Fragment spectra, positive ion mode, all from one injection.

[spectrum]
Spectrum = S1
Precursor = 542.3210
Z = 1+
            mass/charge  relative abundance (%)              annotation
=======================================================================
                55.0540                      66                 C4H7+
                57.0331                      23                C3H5O+
                67.0543                      35                 C5H7+
                81.0700                      42                 C6H9+
                82.0721                      24
                86.0966                      49               C5H12N+
                93.0682                      18
                97.0999                      26
               104.1084                      43
               121.1007                      24                C9H13+
               146.9803                     100
               147.9827                      28
               337.2747                      61             C21H37O3+
               338.2746                      30
Interpretation: Tentative composition C26H50NNaO7P+. (p = 0.84). Retention 8.5 min.

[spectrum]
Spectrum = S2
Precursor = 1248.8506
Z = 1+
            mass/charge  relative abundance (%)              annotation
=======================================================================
               222.1495                      18            C13H20NO2+
               239.1726                       7
               240.1757                       4
               632.4006                       5
               649.4124                      11
               690.4472                       7
               762.4958                       8
               763.4974                       6
               765.3589                       5
               876.5762                      12
               960.6222                       6
              1045.6804                       8
              1199.4896                       5
              1248.8495                     100             precursor
Interpretation: Tentative composition C63H114N11O14+. Likely class: Peptidomimetics. (p = 0.58). Retention 8.5 min.
Possible structures for C63H113N11O14 [M+H]+ (probability): CC=CCC(C)C(O)C1C(=O)NC(CC)C(=O)N(C)C(CO)C(=O)N(C)C(CC(C)(C)O)C(=O)NC(C(C)C)C(=O)N(C)C(CC(C)C)C(=O)NC(C)C(=O)NC(C)C(=O)N(C)C(CC(C)C)C(=O)N(C)C(CC(C)C)C(=O)N(C)C(C(C)C)C(=O)N1C: 38% | CC=CCC(C)C(O)C1C(=O)NC(CC)C(=O)N(C)C(CO)C(=O)N(C)C(C(C)COC)C(=O)NC(C(C)C)C(=O)N(C)C(CC(C)C)C(=O)NC(C)C(=O)NC(C)C(=O)N(C)C(CC(C)C)C(=O)N(C)C(CC(C)C)C(=O)N(C)C(C(C)C)C(=O)N1C: 4% | not listed: 58%

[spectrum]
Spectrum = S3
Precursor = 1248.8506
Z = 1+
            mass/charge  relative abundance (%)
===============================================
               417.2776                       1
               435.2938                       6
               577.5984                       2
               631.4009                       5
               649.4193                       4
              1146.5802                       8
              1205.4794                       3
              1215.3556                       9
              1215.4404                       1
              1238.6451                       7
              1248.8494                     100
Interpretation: Tentative composition C63H114N11O14+. This scan alone may not settle the call. Retention 8.5 min.

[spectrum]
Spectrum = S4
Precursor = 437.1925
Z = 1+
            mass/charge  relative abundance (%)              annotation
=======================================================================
                67.0543                      79                 C5H7+
                69.0698                      25                 C5H9+
                72.0805                      15
                80.0237                      26
                81.0690                      91                 C6H9+
                93.0682                      49
                93.0920                       4
                95.0863                      29                C7H11+
               112.0837                      25
               119.0841                       4
               161.1069                     100
               167.0023                      11
               170.1004                      44
               197.1635                      22
Interpretation: Tentative composition C24H30NaO6+. (p = 0.81). Retention 8.5 min.

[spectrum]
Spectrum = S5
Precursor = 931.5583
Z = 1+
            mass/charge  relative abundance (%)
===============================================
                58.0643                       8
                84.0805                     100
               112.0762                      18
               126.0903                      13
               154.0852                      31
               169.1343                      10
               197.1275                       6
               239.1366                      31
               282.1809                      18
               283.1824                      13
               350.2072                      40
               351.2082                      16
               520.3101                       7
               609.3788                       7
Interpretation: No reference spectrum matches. No formula scored well. Fragments with one fitting formula: 169.1343 C9H17N2O+, 112.0762 C6H10NO+, 84.0805 C5H10N+, 58.0643 C3H8N+. Retention 8.5 min.

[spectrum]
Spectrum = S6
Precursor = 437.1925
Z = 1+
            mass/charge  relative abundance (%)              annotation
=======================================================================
                67.0536                      44                 C5H7+
                81.0688                      83                 C6H9+
                82.0724                      30
                83.0832                      22
                89.0582                      18
                93.0692                      55                 C7H9+
                95.0835                      40
                97.0631                      27             C4H10NaO+
               109.0997                      46
               117.0690                      20                 C9H9+
               149.1315                      27               C11H17+
               161.0858                       8
               161.1073                     100
               162.1105                      28
Interpretation: Tentative composition C24H30NaO6+. This scan alone may not settle the call. (p = 0.70). Retention 8.5 min.
Possible structures for C24H30O6 [M+Na]+ (probability): Eplerenone, COC(=O)C1CC2=CC(=O)CCC2(C)C23OC2CC2(C)C(CCC24CCC(=O)O4)C13: 28% | not listed: 72%

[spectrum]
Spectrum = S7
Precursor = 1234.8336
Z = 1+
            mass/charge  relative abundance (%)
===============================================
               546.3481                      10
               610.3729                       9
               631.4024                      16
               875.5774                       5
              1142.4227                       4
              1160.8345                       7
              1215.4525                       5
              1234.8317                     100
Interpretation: Tentative composition C62H112N11O14+. Retention 8.5 min.

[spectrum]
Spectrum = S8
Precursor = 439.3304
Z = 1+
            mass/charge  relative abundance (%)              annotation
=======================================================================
                67.0547                      32                 C5H7+
                81.0681                      16
                95.0843                      33
               109.0999                      38
               123.1151                      15
               137.1312                      11
               151.1487                       9               C11H19+
               155.1055                      10              C9H15O2+
               161.1062                     100             C10H13N2+
               162.1084                      12
               191.1420                      11              C13H19O+
               209.1535                      16             C13H21O2+
               279.2300                      50 C18H31O2+ loss of C10H12N2
               280.2360                      13
Interpretation: Tentative composition C28H43N2O2+. (p = 0.50). Retention 8.5 min.

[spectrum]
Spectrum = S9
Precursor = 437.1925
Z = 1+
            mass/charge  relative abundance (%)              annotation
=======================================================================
                57.0334                      21                C3H5O+
                59.0498                      22                C3H7O+
                67.0545                     100                 C5H7+
                95.0832                       9
               109.0846                      31
               117.0678                      21
               120.0830                       9
               149.0963                      15              C10H13O+
               161.1123                       6
               245.0928                      24 C16H14NaO+ loss of C8H16O5
Interpretation: Tentative composition C24H30NaO6+. This scan alone may not settle the call. (p = 0.79). Retention 8.5 min.

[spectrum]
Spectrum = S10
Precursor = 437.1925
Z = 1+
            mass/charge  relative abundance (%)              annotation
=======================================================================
                55.0544                       7                 C4H7+
                67.0546                      67                 C5H7+
                68.0568                       9
                81.0701                      67                 C6H9+
                87.0804                       7               C5H11O+
                95.0848                      23                C7H11+
                97.0996                       8
               109.0996                      15
               119.0850                       9                C9H11+
               120.0867                       8
               131.0854                      20               C10H11+
               135.1160                       6               C10H15+
               161.1060                     100
               162.1080                      11
Interpretation: Tentative composition C24H30NaO6+. This scan alone may not settle the call. (p = 0.68). Retention 8.4 min.
Possible structures for C24H30O6 [M+Na]+ (probability): Eplerenone, COC(=O)C1CC2=CC(=O)CCC2(C)C23OC2CC2(C)C(CCC24CCC(=O)O4)C13: 28% | not listed: 72%

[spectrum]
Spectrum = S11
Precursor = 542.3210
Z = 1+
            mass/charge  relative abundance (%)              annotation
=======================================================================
                86.0960                      12               C5H12N+
               104.1075                       9              C5H14NO+
               117.0906                       5              C6H13O2+
               146.9487                       4
               146.9805                      51
               147.9863                       8
               337.2692                      10           C19H38NaO3+
               359.2494                       6
               367.2471                       5
               390.8828                       5
               483.2451                      97 C23H41NaO7P+ loss of C3H9N
               484.2482                      11
               509.3519                       5
               542.3219                     100             precursor
Interpretation: Ion C26H50NNaO7P+, likely [M+Na]+ of C26H50NO7P; structure open. (p = 0.95). Retention 8.6 min.

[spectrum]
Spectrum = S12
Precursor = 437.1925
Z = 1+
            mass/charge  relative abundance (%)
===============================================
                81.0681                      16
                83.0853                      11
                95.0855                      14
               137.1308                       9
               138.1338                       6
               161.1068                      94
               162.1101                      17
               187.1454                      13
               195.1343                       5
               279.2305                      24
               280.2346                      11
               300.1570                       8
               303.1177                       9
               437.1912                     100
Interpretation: Tentative composition C24H30NaO6+. This scan alone may not settle the call. Retention 8.5 min.

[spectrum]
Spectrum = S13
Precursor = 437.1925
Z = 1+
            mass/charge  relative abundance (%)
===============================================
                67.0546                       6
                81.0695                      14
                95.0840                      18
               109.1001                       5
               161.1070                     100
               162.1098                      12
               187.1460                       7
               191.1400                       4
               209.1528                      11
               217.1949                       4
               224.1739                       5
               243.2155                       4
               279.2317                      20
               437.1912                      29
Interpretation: Tentative composition C24H30NaO6+. This scan alone may not settle the call. Some main peaks are unassigned, so the spectrum may be mixed. Retention 8.4 min.

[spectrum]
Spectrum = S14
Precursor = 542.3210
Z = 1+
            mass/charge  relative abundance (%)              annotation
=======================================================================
                55.0544                      78                 C4H7+
                57.0323                      22
                64.9766                      19
                67.0547                      40                 C5H7+
                69.0706                      48                 C5H9+
                72.0798                      24               C4H10N+
                81.0687                      52
                85.0643                      23                C5H9O+
                86.0962                     100               C5H12N+
                91.0537                      20                 C7H7+
                93.0693                      27                 C7H9+
                95.0843                      28
               109.1002                      18                C8H13+
               111.0784                      18             C5H12NaO+
Interpretation: Tentatively the lipid LPC 18:2 (C26H50NO7P, [M+Na]+). This scan alone may not settle the call. (p = 0.53). Retention 8.6 min.

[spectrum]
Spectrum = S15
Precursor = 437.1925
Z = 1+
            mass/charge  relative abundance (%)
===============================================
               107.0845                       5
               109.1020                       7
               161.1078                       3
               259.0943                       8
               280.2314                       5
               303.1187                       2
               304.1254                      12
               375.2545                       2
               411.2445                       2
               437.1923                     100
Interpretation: Tentative composition C24H30NaO6+. This scan alone may not settle the call. Retention 8.6 min.

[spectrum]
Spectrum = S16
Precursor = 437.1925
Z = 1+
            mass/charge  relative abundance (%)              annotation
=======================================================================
                55.0193                       9
                55.0538                      14                 C4H7+
                62.0602                      12
                67.0537                     100                 C5H7+
                69.0703                      13                 C5H9+
                71.0476                       9
                78.0487                       6
                79.0531                      28                 C6H7+
                81.0688                      63                 C6H9+
                91.0541                      12                 C7H7+
                93.0702                       6                 C7H9+
                95.0853                      34                C7H11+
               120.0774                      23
               161.1077                      51
Interpretation: Tentative composition C24H30NaO6+. This scan alone may not settle the call. (p = 0.69). Retention 8.5 min.
Possible structures for C24H30O6 [M+Na]+ (probability): Eplerenone, COC(=O)C1CC2=CC(=O)CCC2(C)C23OC2CC2(C)C(CCC24CCC(=O)O4)C13: 28% | not listed: 72%

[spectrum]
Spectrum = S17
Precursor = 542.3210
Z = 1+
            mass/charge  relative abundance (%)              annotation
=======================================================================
                59.0487                      10                C3H7O+
                69.0704                      41                 C5H9+
                81.0699                      22                 C6H9+
                86.0958                      40               C5H12N+
                91.0537                      11                 C7H7+
                93.0688                      13                 C7H9+
                95.0841                      21
               104.1047                      14
               109.0995                      18
               138.1372                      10
               140.9845                      11
               146.9809                     100            C2H5NaO4P+
               199.1691                      12             C12H23O2+
               337.2723                      40
Interpretation: Tentatively the lipid LPC 18:2 (C26H50NO7P, [M+Na]+). This scan alone may not settle the call. (p = 0.53). Retention 8.6 min.

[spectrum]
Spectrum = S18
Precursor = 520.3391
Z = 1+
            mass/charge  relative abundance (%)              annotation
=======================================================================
                60.0807                       7               C3H10N+
                84.0783                       2
                86.0962                      18               C5H12N+
               124.9993                      13              C2H6O4P+
               184.0727                     100            C5H15NO4P+
               185.0776                       7
Interpretation: Probably LPC 18:2, C26H50NO7P, as [M+H]+. (p = 0.83). Retention 8.6 min.

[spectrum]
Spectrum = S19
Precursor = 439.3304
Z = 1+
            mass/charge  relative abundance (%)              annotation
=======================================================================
                67.0545                     100                 C5H7+
                69.0698                       9                 C5H9+
                80.0553                      13
                81.0688                      51                 C6H9+
                83.0469                      12
                83.0848                      20                C6H11+
                89.0595                       8
                93.0687                       9
                95.0853                      32                C7H11+
               109.1007                      15                C8H13+
               131.0692                       9
               161.1068                      91             C10H13N2+
               162.1099                      25
               174.1369                       9
Interpretation: Tentative composition C28H43N2O2+. (p = 0.54). Retention 8.5 min.

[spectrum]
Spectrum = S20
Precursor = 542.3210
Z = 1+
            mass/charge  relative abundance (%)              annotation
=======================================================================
                67.0536                       5                 C5H7+
                86.0963                      37               C5H12N+
               104.1054                      16
               146.9794                      32
               199.1697                       4             C12H23O2+
               337.2676                       5
               339.2338                       6
               471.3111                       5
               483.2467                      78 C23H41NaO7P+ loss of C3H9N
               484.2520                      42
               485.2520                       6
               501.7680                      14
               524.2142                       5
               542.3192                     100             precursor
Interpretation: Ion C26H50NNaO7P+, likely [M+Na]+ of C26H50NO7P; structure open. (p = 0.95). Retention 8.5 min.

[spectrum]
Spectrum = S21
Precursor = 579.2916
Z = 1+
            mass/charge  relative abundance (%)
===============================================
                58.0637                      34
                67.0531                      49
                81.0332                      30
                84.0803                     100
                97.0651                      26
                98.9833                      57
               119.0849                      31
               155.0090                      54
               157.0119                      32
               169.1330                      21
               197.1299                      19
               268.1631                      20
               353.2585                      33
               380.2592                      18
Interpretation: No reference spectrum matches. No formula scored well. Fragments with one fitting formula: 119.0849 C9H11+, 97.0651 C6H9O+, 84.0803 C5H10N+. Retention 8.6 min.

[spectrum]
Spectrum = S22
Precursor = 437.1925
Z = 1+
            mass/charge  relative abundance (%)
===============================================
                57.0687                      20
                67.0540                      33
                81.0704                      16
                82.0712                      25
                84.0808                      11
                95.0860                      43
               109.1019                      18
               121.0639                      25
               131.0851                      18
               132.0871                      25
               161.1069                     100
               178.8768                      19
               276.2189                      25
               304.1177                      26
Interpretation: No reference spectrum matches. No formula scored well. Fragments with one fitting formula: 161.1069 C10H13N2+, 131.0851 C10H11+, 109.1019 C8H13+, 95.0860 C7H11+, 84.0808 C5H10N+, 81.0704 C6H9+, 67.0540 C5H7+. Retention 8.5 min.

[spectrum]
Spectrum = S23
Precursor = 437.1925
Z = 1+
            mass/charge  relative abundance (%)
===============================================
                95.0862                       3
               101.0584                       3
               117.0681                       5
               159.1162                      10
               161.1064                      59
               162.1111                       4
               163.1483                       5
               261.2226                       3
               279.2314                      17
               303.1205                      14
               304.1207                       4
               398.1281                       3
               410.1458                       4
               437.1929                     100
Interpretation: Tentative composition C24H30NaO6+. This scan alone may not settle the call. Retention 8.5 min.

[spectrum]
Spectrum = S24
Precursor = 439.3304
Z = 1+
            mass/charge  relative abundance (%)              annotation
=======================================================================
                55.0542                      37                 C4H7+
                67.0539                     100                 C5H7+
                69.0699                      12                 C5H9+
                77.0383                      16                 C6H5+
                79.0534                      11                 C6H7+
                81.0699                      86                 C6H9+
                91.0537                      16                 C7H7+
                93.0677                      17
                95.0851                      37                C7H11+
               107.0832                      14
               109.0983                      14
               120.0785                      15
               161.1068                      58             C10H13N2+
               162.1071                      14
Interpretation: Tentative composition C28H43N2O2+. (p = 0.54). Retention 8.5 min.

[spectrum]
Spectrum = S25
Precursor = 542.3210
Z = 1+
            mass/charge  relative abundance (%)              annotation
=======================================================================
                55.0538                      13                 C4H7+
                57.0348                      10
                57.0704                      11                 C4H9+
                58.0639                      16
                67.0544                      62                 C5H7+
                69.0702                      40                 C5H9+
                71.0719                      13
                77.0393                      20                 C6H5+
                81.0703                      51                 C6H9+
                82.0742                      12
                86.0966                     100               C5H12N+
                95.0861                      59                C7H11+
               117.0678                      10
               133.1000                      12               C10H13+
Interpretation: Tentatively the lipid LPC 18:2 (C26H50NO7P, [M+Na]+). This scan alone may not settle the call. (p = 0.53). Retention 8.5 min.

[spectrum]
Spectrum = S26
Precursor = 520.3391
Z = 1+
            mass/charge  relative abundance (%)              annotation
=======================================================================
                56.0491                       6                C3H6N+
                58.9600                       5
                60.0809                      11               C3H10N+
                67.0548                       8                 C5H7+
                69.0702                       8                 C5H9+
                79.0534                       6                 C6H7+
                81.0703                       5                 C6H9+
                86.0962                     100               C5H12N+
                87.0967                       8
                95.0839                       5
                98.9841                      13                H4O4P+
               124.9996                      57              C2H6O4P+
               163.1500                       4
               184.0723                      37            C5H15NO4P+
Interpretation: Ion C26H51NO7P+, likely [M]+ of C26H51NO7P; structure open. (p = 0.77). Retention 8.5 min.

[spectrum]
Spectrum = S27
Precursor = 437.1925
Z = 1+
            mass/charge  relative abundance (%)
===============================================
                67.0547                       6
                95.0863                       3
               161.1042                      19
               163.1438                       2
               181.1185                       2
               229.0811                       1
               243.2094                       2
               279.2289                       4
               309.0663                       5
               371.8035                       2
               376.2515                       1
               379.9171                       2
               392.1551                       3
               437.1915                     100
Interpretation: Tentative composition C24H30NaO6+. This scan alone may not settle the call. Retention 8.5 min.

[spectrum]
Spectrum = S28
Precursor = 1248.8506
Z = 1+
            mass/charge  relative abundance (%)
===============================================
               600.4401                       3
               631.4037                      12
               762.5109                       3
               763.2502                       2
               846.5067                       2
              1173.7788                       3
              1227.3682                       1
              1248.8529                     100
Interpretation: Tentative composition C63H114N11O14+. This scan alone may not settle the call. Retention 8.6 min.

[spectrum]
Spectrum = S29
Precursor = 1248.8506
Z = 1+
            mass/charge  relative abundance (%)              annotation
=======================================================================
               194.1547                       4             C12H20NO+
               222.1447                       6
               546.3485                       3
               564.3579                       5
               631.4019                       7
               649.4119                       6
               763.4982                       8
               875.5777                       5
               960.6321                       4
              1045.6825                       4
              1100.1420                       3
              1212.7379                       6
              1228.9580                       3
              1248.8512                     100             precursor
Interpretation: Tentative composition C63H114N11O14+. (p = 0.83). Retention 8.6 min.

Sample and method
Organisms in the study include: Tolypocladium inflatum, Tolypocladium geodes, Tolypocladium cylindrosporum, Tolypocladium tundrense
Instrument: 6545 Q-TOF LC/MS
Preparation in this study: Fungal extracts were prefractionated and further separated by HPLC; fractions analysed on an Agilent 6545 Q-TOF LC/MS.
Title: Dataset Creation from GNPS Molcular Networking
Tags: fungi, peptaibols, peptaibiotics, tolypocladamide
